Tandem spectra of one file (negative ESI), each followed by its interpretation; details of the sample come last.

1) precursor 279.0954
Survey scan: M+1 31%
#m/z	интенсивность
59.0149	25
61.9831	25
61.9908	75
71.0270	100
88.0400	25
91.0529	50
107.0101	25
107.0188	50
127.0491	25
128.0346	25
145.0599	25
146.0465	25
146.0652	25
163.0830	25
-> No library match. No formula scored well. By mass alone: 88.0400 C3H6NO2-, 59.0149 C2H3O2-. tR 6.1 min.

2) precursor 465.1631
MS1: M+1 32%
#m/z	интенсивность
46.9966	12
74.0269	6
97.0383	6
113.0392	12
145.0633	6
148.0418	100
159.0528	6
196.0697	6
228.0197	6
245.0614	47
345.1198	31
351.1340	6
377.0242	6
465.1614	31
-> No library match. No formula scored well. tR 6.1 min.

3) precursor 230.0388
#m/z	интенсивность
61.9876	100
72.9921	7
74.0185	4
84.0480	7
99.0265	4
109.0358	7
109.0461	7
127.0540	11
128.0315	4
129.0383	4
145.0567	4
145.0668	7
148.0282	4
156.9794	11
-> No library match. Formula candidates: C8H6F2N3O3- 0.23. By mass alone: 72.9921 C2HO3-. tR 6.1 min.

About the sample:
Organism or sample type: Homo sapiens
Instrument: ABI Sciex 6600 TripleTOF
Genotype: wild type
Strain: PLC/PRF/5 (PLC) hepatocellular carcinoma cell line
Material: Cultured cells
This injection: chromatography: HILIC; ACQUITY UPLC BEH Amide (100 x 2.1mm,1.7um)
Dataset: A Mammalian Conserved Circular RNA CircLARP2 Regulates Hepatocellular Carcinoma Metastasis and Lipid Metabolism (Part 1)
